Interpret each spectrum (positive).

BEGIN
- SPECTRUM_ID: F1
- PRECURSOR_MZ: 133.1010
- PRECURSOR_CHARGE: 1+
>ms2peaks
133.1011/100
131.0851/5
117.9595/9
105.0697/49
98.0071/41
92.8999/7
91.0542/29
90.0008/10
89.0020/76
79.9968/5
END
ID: The ion is C10H13+. RT 7.7 min.

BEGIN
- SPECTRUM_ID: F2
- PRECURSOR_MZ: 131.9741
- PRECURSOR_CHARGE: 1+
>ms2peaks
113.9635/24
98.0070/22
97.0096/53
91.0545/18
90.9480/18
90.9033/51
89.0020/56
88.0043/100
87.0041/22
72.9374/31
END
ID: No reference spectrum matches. No confident formula. Mass differences fit H2O to 113.9635. RT 7.4 min.

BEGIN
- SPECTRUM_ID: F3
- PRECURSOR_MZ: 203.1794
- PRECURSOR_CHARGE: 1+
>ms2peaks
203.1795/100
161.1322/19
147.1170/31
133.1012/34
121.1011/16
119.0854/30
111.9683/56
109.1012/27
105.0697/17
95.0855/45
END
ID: The ion is C15H23+. RT 8.0 min.
Fragment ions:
- 203.1795 C15H23+ precursor
- 161.1322 C12H17+
- 147.1170 C11H15+
- 133.1012 C10H13+
- 121.1011 C9H13+
- 119.0854 C9H11+
- 109.1012 C8H13+
- 105.0697 C8H9+
- 95.0855 C7H11+

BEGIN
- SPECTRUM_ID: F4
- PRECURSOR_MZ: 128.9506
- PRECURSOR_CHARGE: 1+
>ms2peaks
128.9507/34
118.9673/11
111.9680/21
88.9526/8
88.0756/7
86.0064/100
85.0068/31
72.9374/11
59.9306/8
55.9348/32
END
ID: Likely inorganic or metal-containing ion. A better scan would help confirm this. RT 7.7 min.

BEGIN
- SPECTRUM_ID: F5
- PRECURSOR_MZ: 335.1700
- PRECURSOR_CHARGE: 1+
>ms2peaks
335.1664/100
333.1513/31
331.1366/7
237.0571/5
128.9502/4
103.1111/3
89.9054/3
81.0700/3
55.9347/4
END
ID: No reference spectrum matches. No confident formula. Fragments with one fitting formula: 103.1111 C6H15O+, 81.0700 C6H9+. RT 7.9 min.

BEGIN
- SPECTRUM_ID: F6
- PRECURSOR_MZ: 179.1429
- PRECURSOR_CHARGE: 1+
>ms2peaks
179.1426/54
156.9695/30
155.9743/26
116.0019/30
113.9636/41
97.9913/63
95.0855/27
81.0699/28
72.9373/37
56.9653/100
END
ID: C12H19O+; most likely C12H18O as [M+H]+. No structure assigned. Some main peaks are unassigned, so the spectrum may be mixed. RT 7.5 min.

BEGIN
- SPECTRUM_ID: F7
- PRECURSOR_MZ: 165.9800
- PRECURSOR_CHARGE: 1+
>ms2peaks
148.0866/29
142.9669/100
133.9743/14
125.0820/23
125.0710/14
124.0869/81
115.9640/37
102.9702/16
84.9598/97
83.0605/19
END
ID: Likely inorganic or metal-containing ion. RT 7.8 min.

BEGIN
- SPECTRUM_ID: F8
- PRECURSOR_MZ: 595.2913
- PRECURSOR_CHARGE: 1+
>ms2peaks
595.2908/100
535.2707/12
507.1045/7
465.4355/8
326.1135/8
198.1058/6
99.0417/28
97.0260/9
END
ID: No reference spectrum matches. Candidate ion formulas, none certain: C29H48NaO9S+ (score 0.25, explains 76%). Mass differences fit C2H4O2 to 535.2707. RT 7.6 min.

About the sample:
Organism: Mus musculus
MS platform: Q Exactive
Material: stool
Treatment: BBS (control)
Strain: C57BL/6N
Extract: methanol-water (1:1)
Latitude and longitude as deposited: 42.06 N, 87.67 W
Sleep: ad libitum
Time: pre sleep deprivation
Method: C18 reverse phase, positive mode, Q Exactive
Project: ONR Primary - Stool
